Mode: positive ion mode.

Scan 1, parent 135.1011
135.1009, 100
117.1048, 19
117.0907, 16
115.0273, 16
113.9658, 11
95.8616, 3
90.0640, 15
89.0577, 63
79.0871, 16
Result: Ion C6H15O3+, likely [M+H]+ of C6H14O3; structure open. Much of the strong signal is not assigned to this ion. Retention 0.8 min.

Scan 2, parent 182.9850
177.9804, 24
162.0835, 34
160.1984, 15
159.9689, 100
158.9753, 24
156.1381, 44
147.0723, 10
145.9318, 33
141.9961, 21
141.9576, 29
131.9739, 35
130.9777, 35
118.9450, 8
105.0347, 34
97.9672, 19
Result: Reads as inorganic or metal-containing ion. A better scan would help confirm this. Retention 1.6 min.

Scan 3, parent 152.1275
152.1308, 12
142.9192, 6
139.1723, 3
137.0276, 5
136.1083, 16
135.1537, 1
135.1004, 100 C6H15O3+ (NH3 lost)
134.9550, 2
131.0051, 1
118.0945, 7
117.0900, 26 C6H13O2+ (H2O + NH3 lost)
89.0573, 5
83.9437, 3
Result: Ion C6H18NO3+, likely [M+NH4]+ of C6H14O3; structure open. Retention 0.8 min.
Ranked candidates for C6H14O3 [M+NH4]+: 1,1'-oxydi-2-propanol, CC(O)COCC(C)O (0.17); poly(propylene glycol) macromolecule, CC(O)COC(C)CO (0.12); 3-(3-hydroxypropoxy)propan-1-ol, OCCCOCCCO (0.07); something else (0.64)

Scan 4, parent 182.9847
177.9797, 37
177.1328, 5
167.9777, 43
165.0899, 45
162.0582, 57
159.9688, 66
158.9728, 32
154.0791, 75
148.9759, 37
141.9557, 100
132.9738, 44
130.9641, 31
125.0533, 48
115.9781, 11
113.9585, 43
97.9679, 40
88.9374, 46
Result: Reads as inorganic or metal-containing ion. A better scan would help confirm this. Retention 0.9 min.

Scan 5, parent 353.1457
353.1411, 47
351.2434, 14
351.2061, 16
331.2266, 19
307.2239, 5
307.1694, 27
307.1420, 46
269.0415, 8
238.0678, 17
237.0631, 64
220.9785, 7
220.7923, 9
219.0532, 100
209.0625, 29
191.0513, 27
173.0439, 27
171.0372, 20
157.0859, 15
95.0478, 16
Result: Ranked ion formulas (unconfirmed): C15H21N4O6+ (score 0.16, explains 61%). Retention 0.8 min.

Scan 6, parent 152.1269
146.0255, 5
137.0764, 5
136.9926, 2
136.9205, 5
136.1028, 9
135.1005, 100 C6H15O3+ (NH3 lost)
134.9111, 4
119.0317, 3
117.0902, 11 C6H13O2+ (H2O + NH3 lost)
114.9889, 5
99.0765, 5
91.0800, 4
90.0614, 11
89.0595, 10 C4H9O2+ (C2H9NO lost)
Result: Ion C6H18NO3+, likely [M+NH4]+ of C6H14O3; structure open. Retention 1.4 min.
Ranked candidates for C6H14O3 [M+NH4]+: 1,1'-oxydi-2-propanol, CC(O)COCC(C)O (0.17); poly(propylene glycol) macromolecule, CC(O)COC(C)CO (0.12); 3-(3-hydroxypropoxy)propan-1-ol, OCCCOCCCO (0.07); something else (0.64)

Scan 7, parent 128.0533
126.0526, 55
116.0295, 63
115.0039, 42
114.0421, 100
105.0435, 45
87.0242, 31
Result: Tentative composition C6H10NS+. A better scan would help confirm this. Much of the strong signal is not assigned to this ion. Retention 1.2 min.

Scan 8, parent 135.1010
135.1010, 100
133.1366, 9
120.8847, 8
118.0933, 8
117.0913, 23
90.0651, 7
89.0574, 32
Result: The ion is C6H15O3+. A better scan would help confirm this. Retention 1.4 min.

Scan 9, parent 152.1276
152.1242, 5
137.0089, 6
136.8205, 3
136.1040, 15
135.1015, 100 C6H15O3+ (NH3 lost)
130.9777, 7
129.0283, 6
125.0533, 6
121.0289, 5
117.0891, 27
111.0809, 5
109.0619, 6
89.0602, 11 C4H9O2+ (C2H9NO lost)
82.9648, 6
75.0472, 4
Result: Ion C6H18NO3+, likely [M+NH4]+ of C6H14O3; structure open. A better scan would help confirm this. Retention 1.4 min.
Ranked candidates for C6H14O3 [M+NH4]+: 1,1'-oxydi-2-propanol, CC(O)COCC(C)O (0.12); 2-(2-Ethoxyethoxy)ethanol, CCOCCOCCO (0.09); something else (0.79)

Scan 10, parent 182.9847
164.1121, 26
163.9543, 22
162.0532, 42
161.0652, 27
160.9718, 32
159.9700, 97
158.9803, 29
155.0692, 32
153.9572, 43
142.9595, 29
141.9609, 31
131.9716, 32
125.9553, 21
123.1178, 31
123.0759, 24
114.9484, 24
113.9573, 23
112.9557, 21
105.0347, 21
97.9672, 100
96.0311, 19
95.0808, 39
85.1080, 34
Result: Reads as inorganic or metal-containing ion. A better scan would help confirm this. Retention 1.0 min.

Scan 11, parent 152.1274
152.1275, 9 precursor
148.0214, 5
136.1052, 11
135.1768, 1
135.1002, 100 C6H15O3+ (NH3 lost)
134.9250, 5
133.9891, 4
121.0334, 8
118.9710, 4
118.0914, 5
117.0899, 19 C6H13O2+ (H2O + NH3 lost)
87.0243, 8
Result: Ion C6H18NO3+, likely [M+NH4]+ of C6H14O3; structure open. Retention 1.4 min.
Ranked candidates for C6H14O3 [M+NH4]+: 1,1'-oxydi-2-propanol, CC(O)COCC(C)O (0.17); poly(propylene glycol) macromolecule, CC(O)COC(C)CO (0.12); 3-(3-hydroxypropoxy)propan-1-ol, OCCCOCCCO (0.07); something else (0.64)

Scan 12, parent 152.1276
152.1273, 16 precursor
146.9565, 2
136.1055, 14
135.1017, 100 C6H15O3+ (NH3 lost)
134.8509, 6
129.1208, 7
118.0934, 12
117.0905, 27 C6H13O2+ (H2O + NH3 lost)
95.9200, 1
91.9243, 6
89.0593, 9 C4H9O2+ (C2H9NO lost)
Result: Ion C6H18NO3+, likely [M+NH4]+ of C6H14O3; structure open. Retention 0.8 min.
Ranked candidates for C6H14O3 [M+NH4]+: 1,1'-oxydi-2-propanol, CC(O)COCC(C)O (0.17); poly(propylene glycol) macromolecule, CC(O)COC(C)CO (0.12); 3-(3-hydroxypropoxy)propan-1-ol, OCCCOCCCO (0.07); something else (0.64)

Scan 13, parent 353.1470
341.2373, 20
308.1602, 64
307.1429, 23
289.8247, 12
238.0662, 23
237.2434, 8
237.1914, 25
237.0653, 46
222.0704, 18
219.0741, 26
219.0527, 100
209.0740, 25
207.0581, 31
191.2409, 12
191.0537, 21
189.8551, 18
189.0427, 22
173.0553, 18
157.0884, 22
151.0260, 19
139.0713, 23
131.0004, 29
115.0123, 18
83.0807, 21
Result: Tentative composition C20H21N2O4+. A better scan would help confirm this. Retention 0.9 min.

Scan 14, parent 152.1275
152.1268, 9 precursor
136.1048, 20
135.9615, 1
135.1768, 2
135.1010, 100 C6H15O3+ (NH3 lost)
128.0164, 5
118.0901, 4
117.0875, 11
114.9889, 4
106.8539, 2
91.0724, 1
90.0630, 5
89.0586, 16 C4H9O2+ (C2H9NO lost)
88.9468, 7
Result: Ion C6H18NO3+, likely [M+NH4]+ of C6H14O3; structure open. Retention 1.4 min.
Ranked candidates for C6H14O3 [M+NH4]+: 1,1'-oxydi-2-propanol, CC(O)COCC(C)O (0.17); poly(propylene glycol) macromolecule, CC(O)COC(C)CO (0.12); 3-(3-hydroxypropoxy)propan-1-ol, OCCCOCCCO (0.07); something else (0.64)

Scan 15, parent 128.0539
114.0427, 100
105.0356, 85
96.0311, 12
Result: Tentative composition C6H10NS+. A better scan would help confirm this. Much of the strong signal is not assigned to this ion. Retention 1.1 min.

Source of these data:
Species named by the depositors: Homo sapiens
Acquired on: maXis
Sample: material: personal beauty product; method: UPLC-Q-TOF maXis positive mode
Project: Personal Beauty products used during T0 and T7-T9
